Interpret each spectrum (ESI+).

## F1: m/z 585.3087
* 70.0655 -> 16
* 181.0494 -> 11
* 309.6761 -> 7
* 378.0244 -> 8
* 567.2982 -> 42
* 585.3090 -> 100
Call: Mass differences fit H2O to 567.2982. Small ions: 70.0655 C4H8N+. Formula candidates: C34H41N4O5+ (72% of fragment height). RT 158 s.

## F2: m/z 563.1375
* 70.0653 -> 5
* 86.0967 -> 3
* 87.0443 -> 6 "C4H7O2+"
* 89.0598 -> 7 "C4H9O2+"
* 103.0389 -> 3 "C4H7O3+"
* 133.0862 -> 4 "C6H13O3+"
* 181.0490 -> 5 "C9H9O4+"
* 203.0316 -> 5 "C9H8NaO4+"
* 205.0464 -> 5 "C9H10NaO4+"
* 220.0343 -> 6
* 221.0417 -> 17 "C9H10NaO5+"
* 229.0157 -> 3
* 330.8700 -> 3
* 365.0845 -> 60 "C15H18NaO9+"
* 506.8713 -> 4
* 512.9359 -> 4
* 563.1354 -> 100 "C24H28NaO14+ precursor"
Call: [M+Na]+ of C24H28O14; a weak lead is COc1cc(C(=O)OCC2OC(Oc3c(OC)cc(C(=O)O)cc3OC)C(O)C(O)C2O)cc(OC)c1O or something close to it. RT 158 s.
Ranked candidates for C24H28O14 [M+Na]+: COc1cc(C(=O)OCC2OC(Oc3c(OC)cc(C(=O)O)cc3OC)C(O)C(O)C2O)cc(OC)c1O, p=0.61; COc1cc(C(=O)OCC2OC(OC(=O)c3cc(OC)c(O)c(OC)c3)C(O)C(O)C2O)cc(OC)c1O, p=0.12; not listed, p=0.27

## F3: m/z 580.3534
* 70.0655 -> 18
* 73.0287 -> 5 "C3H5O2+"
* 73.0652 -> 4
* 87.0443 -> 100 "C4H7O2+"
* 89.0599 -> 39 "C4H9O2+"
* 95.0494 -> 5 "C6H7O+"
* 113.0599 -> 23 "C6H9O2+"
* 131.0705 -> 10 "C6H11O3+"
* 133.0860 -> 23 "C6H13O3+"
* 157.0864 -> 6 "C8H13O3+"
* 167.0699 -> 3
* 168.0740 -> 3
* 173.0926 -> 10
* 175.0971 -> 4
* 177.1124 -> 7 "C8H17O4+"
Call: Tentative composition C24H54NO14+. Likely class: Organooxygen compounds. RT 158 s.
Ranked candidates for C24H50O14 [M+NH4]+: OCCOCCOCCOCCOCCOCCOCCOCCOCCOCCOCCOCCOO, p=0.20; OCCOCCOCCOCCOCCOCCOOCCOCCOCCOCCOCCOCCO, p=0.04; not listed, p=0.76

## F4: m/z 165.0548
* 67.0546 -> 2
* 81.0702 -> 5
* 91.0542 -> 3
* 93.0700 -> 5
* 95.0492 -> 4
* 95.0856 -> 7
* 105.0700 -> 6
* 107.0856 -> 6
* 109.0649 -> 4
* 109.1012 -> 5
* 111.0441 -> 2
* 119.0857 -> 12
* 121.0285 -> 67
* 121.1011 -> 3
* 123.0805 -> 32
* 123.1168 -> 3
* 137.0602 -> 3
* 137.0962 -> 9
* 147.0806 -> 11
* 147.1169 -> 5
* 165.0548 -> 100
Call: Ion formula C9H9O3+; adduct and structure open. RT 158 s.

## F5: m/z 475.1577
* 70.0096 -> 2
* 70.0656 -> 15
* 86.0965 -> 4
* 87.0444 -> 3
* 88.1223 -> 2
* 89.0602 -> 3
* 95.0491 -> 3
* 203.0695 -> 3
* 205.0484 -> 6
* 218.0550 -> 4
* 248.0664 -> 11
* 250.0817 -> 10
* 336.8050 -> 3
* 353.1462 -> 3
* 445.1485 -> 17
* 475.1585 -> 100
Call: Mass differences fit CH2O to 445.1485. Small ions: 95.0491 C6H7O+, 89.0602 C4H9O2+, 87.0444 C4H7O2+, 86.0965 C5H12N+, 70.0656 C4H8N+. RT 160 s.

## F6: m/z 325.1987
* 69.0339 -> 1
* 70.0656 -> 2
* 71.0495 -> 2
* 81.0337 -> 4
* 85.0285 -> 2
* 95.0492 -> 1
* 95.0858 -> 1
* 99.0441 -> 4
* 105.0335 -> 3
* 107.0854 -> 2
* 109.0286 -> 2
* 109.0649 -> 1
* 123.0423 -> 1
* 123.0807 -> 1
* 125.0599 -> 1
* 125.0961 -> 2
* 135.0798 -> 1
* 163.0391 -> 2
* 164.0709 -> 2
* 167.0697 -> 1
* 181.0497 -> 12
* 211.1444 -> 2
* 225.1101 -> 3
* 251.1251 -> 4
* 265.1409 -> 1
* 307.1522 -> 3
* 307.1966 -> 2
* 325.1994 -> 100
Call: Small ions: 125.0961 C8H13O+, 125.0599 C7H9O2+, 123.0807 C8H11O+, 109.0649 C7H9O+, 109.0286 C6H5O2+, 107.0854 C8H11+, 99.0441 C5H7O2+, 95.0858 C7H11+, 95.0492 C6H7O+, 85.0285 C4H5O2+, 81.0337 C5H5O+, 71.0495 C4H7O+, 70.0656 C4H8N+, 69.0339 C4H5O+. RT 161 s.

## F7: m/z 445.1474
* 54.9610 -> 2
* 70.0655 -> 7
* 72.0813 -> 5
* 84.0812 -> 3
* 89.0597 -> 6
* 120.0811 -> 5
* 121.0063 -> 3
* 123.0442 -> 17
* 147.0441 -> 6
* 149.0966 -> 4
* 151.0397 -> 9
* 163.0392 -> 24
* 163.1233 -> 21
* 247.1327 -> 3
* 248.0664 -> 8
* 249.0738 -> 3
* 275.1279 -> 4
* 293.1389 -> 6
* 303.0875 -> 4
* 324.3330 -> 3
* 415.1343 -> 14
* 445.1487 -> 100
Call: Small ions: 163.1233 C10H15N2+, 149.0966 C10H13O+, 123.0442 C7H7O2+, 120.0811 C8H10N+, 89.0597 C4H9O2+, 84.0812 C5H10N+, 72.0813 C4H10N+, 70.0655 C4H8N+. Formula candidates: C20H25N6O2S2+ (89% of fragment height). RT 161 s.

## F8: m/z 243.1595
* 55.0547 -> 12 "C4H7+"
* 59.0497 -> 100 "C3H7O+"
* 71.0496 -> 30 "C4H7O+"
* 81.0338 -> 21 "C5H5O+"
* 81.0701 -> 17 "C6H9+"
* 85.0649 -> 19 "C5H9O+"
* 93.0700 -> 15 "C7H9+"
* 95.0493 -> 36 "C6H7O+"
* 95.0859 -> 16 "C7H11+"
* 97.0646 -> 10 "C6H9O+"
* 97.1011 -> 11 "C7H13+"
* 99.0810 -> 10 "C6H11O+"
* 101.0598 -> 21 "C5H9O2+"
* 107.0854 -> 38 "C8H11+"
* 109.0651 -> 18 "C7H9O+"
* 111.0805 -> 30 "C7H11O+"
* 123.0803 -> 20 "C8H11O+"
* 125.0961 -> 41 "C8H13O+"
* 143.1070 -> 27 "C8H15O2+"
* 149.0966 -> 12 "C10H13O+ (loss of C3H10O3)"
* 157.1012 -> 12 "C12H13+ (loss of CH10O4)"
* 161.0965 -> 10 "C11H13O+ (loss of C2H10O3)"
* 179.0022 -> 10
* 197.0125 -> 53
* 197.1320 -> 32
* 207.1018 -> 27
* 207.1386 -> 16 "C13H19O2+ (loss of 2 H2O)"
* 215.0228 -> 26
Call: Tentative composition C13H23O4+. RT 161 s.

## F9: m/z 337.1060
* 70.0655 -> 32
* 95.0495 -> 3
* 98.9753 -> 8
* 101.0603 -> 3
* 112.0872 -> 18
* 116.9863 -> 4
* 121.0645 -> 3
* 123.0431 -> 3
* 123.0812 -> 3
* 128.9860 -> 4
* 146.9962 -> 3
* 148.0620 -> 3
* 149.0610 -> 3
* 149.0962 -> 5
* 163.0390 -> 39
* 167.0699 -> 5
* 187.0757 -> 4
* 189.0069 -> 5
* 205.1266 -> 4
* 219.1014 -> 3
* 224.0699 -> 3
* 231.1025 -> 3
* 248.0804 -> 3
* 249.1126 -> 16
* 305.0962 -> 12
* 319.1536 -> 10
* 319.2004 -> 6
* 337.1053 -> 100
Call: Small ions: 149.0962 C10H13O+, 148.0620 C6H6N5+, 121.0645 C8H9O+, 112.0872 C5H10N3+, 101.0603 C5H9O2+, 95.0495 C6H7O+, 70.0655 C4H8N+. RT 162 s.

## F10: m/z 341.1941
* 70.0654 -> 3
* 141.0525 -> 2
* 170.0921 -> 2
* 225.1101 -> 59 "C10H18NaO4+"
* 239.1257 -> 3 "C11H20NaO4+"
* 267.1212 -> 7 "C12H20NaO5+ (loss of C4H10O)"
* 267.1566 -> 38 "C13H24NaO4+ (loss of C3H6O2)"
* 283.1520 -> 13 "C13H24NaO5+ (loss of C3H6O)"
* 323.1838 -> 8 "C16H28NaO5+ (loss of H2O)"
* 341.1937 -> 100 "C16H30NaO6+ precursor"
Call: C16H30NaO6+; most likely C16H30O6 as [M+Na]+. No structure assigned. RT 162 s.

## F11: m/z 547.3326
* 87.0442 -> 10 "C4H7O2+"
* 89.0599 -> 100 "C4H9O2+"
* 107.0703 -> 4
* 131.0703 -> 3
* 133.0860 -> 52 "C6H13O3+"
* 177.1124 -> 12 "C8H17O4+"
Call: Tentatively dodecaethylene glycol, OCCOCCOCCOCCOCCOCCOCCOCCOCCOCCOCCOCCO (C24H50O13, [M+H]+). RT 163 s.
Ranked candidates for C24H50O13 [M+H]+: dodecaethylene glycol, OCCOCCOCCOCCOCCOCCOCCOCCOCCOCCOCCOCCO, p=0.61; not listed, p=0.39

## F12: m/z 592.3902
* 70.0654 -> 3
* 87.0442 -> 10 "C4H7O2+"
* 89.0598 -> 100 "C4H9O2+"
* 131.0704 -> 5 "C6H11O3+"
* 133.0860 -> 67 "C6H13O3+"
* 177.1124 -> 21 "C8H17O4+"
* 181.0499 -> 6 "C9H9O4+"
* 221.1391 -> 3
* 547.3336 -> 5 "C24H51O13+ (loss of C2H7N)"
Call: C26H58NO13+; most likely C26H54O13 as [M+NH4]+. No structure assigned. RT 164 s.
Ranked candidates for C26H54O13 [M+NH4]+: CCOCCOCCOCCOCCOCCOCCOCCOCCOCCOCCOCCOCCO, p=0.43; OCCOCCOCCOCCOCCOCCCCOCCOCCOCCOCCOCCOCCO, p=0.05; not listed, p=0.52

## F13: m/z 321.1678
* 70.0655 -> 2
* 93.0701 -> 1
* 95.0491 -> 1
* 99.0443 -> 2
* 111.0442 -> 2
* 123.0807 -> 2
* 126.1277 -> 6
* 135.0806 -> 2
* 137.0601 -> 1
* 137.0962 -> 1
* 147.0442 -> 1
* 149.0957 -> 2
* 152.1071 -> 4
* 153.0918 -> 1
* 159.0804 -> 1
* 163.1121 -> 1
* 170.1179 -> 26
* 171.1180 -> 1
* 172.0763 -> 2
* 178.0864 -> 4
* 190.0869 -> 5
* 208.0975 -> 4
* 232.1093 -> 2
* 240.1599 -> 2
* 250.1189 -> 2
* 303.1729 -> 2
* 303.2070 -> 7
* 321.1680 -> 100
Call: Small ions: 170.1179 C9H16NO2+, 163.1121 C11H15O+, 152.1071 C9H14NO+, 137.0962 C9H13O+, 137.0601 C8H9O2+, 135.0806 C9H11O+, 126.1277 C8H16N+, 123.0807 C8H11O+, 111.0442 C6H7O2+, 99.0443 C5H7O2+, 93.0701 C7H9+, 70.0655 C4H8N+. RT 167 s.

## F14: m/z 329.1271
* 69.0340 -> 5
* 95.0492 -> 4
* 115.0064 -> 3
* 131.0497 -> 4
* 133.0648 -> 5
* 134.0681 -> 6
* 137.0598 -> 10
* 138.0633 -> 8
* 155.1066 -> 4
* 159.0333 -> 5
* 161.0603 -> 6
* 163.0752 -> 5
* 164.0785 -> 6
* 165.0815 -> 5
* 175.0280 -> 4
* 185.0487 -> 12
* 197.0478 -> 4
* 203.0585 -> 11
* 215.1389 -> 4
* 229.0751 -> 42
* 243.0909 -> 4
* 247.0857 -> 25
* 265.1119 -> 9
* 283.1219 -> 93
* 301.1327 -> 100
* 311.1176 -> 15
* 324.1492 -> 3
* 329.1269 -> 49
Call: Reads as metal adduct ion. RT 168 s.

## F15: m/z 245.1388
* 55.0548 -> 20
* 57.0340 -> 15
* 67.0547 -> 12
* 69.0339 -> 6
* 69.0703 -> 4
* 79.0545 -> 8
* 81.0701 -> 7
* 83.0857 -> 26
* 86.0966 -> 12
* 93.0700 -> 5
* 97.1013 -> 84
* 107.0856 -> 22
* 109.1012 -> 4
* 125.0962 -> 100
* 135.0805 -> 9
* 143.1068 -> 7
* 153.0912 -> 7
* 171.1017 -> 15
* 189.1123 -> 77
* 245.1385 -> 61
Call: Mass differences fit C6H10O5 to 83.0857. Small ions: 171.1017 C9H15O3+, 143.1068 C8H15O2+, 125.0962 C8H13O+, 107.0856 C8H11+, 97.1013 C7H13+, 86.0966 C5H12N+, 83.0857 C6H11+, 81.0701 C6H9+, 79.0545 C6H7+, 69.0339 C4H5O+, 67.0547 C5H7+, 57.0340 C3H5O+, 55.0548 C4H7+. RT 170 s.

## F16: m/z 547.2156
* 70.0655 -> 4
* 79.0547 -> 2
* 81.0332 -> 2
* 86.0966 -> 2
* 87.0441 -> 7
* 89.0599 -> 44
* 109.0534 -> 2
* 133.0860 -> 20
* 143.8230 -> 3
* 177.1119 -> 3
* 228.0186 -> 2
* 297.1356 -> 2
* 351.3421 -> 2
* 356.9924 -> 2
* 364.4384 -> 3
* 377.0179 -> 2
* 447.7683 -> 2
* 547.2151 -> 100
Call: Small ions: 133.0860 C6H13O3+, 89.0599 C4H9O2+, 87.0441 C4H7O2+, 86.0966 C5H12N+, 81.0332 C5H5O+, 79.0547 C6H7+, 70.0655 C4H8N+. RT 170 s.

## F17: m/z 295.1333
* 69.0338 -> 12 "C4H5O+"
* 71.0496 -> 15 "C4H7O+"
* 93.0702 -> 9 "C7H9+"
* 95.0858 -> 12 "C7H11+"
* 121.0649 -> 15 "C8H9O+"
* 121.1013 -> 11 "C9H13+"
* 123.0804 -> 9 "C8H11O+"
* 125.0599 -> 36 "C7H9O2+"
* 127.1117 -> 25
* 131.0491 -> 17 "C9H7O+"
* 133.0649 -> 48 "C9H9O+"
* 135.0805 -> 20 "C9H11O+"
* 137.0595 -> 9 "C8H9O2+"
* 139.0499 -> 15
* 145.0649 -> 17 "C10H9O+"
* 149.0598 -> 10 "C9H9O2+"
* 151.0393 -> 14 "C8H7O3+"
* 151.0755 -> 22 "C9H11O2+"
* 155.1064 -> 10
* 163.0755 -> 91 "C10H11O2+"
* 163.1118 -> 16 "C11H15O+"
* 173.0959 -> 10 "C12H13O+"
* 181.0497 -> 10
* 181.1223 -> 14
* 191.1067 -> 20 "C12H15O2+"
* 209.1174 -> 100
* 251.1611 -> 13
* 277.1842 -> 11
Call: Tentative composition C19H19O3+. RT 171 s.

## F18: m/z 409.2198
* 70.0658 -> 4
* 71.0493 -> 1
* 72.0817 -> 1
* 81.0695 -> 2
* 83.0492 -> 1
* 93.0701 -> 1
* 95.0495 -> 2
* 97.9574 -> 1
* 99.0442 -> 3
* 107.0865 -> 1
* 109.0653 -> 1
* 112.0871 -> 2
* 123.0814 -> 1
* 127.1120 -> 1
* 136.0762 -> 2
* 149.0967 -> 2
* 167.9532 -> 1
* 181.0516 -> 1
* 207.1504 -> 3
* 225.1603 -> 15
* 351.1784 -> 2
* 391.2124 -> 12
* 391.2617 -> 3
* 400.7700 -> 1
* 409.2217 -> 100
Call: Small ions: 149.0967 C10H13O+, 136.0762 C8H10NO+, 127.1120 C8H15O+, 112.0871 C5H10N3+, 109.0653 C7H9O+, 99.0442 C5H7O2+, 95.0495 C6H7O+, 93.0701 C7H9+, 83.0492 C5H7O+, 81.0695 C6H9+, 71.0493 C4H7O+, 70.0658 C4H8N+. RT 171 s.

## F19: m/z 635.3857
* 70.0654 -> 6
* 81.0339 -> 4
* 83.0494 -> 4 "C5H7O+"
* 87.0443 -> 16 "C4H7O2+"
* 89.0599 -> 100 "C4H9O2+ (*CCOCCO)"
* 107.0703 -> 4
* 133.0860 -> 54 "C6H13O3+ (*CCOCCOCCO)"
* 177.1120 -> 12 "C8H17O4+ (*CCOCCOCCOCCO)"
Call: Likely HO-PEG14-OH, OCCOCCOCCOCCOCCOCCOCCOCCOCCOCCOCCOCCOCCOCCO (C28H58O15, [M+H]+). Likely class: Organooxygen compounds. RT 171 s.
Ranked candidates for C28H58O15 [M+H]+: HO-PEG14-OH, OCCOCCOCCOCCOCCOCCOCCOCCOCCOCCOCCOCCOCCOCCO, p=0.82; not listed, p=0.18

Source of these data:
Organism or sample type: Homo sapiens
Mass spectrometer: Q Exactive
Extract: methanol-water (4:1)
Clinical group: Staphylococcus aureus device infection
Method: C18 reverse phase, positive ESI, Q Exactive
Time: day 25
Treatment: bacteriophage therapy with antibiotics
Material: saliva swab
Title: Bacteriophage
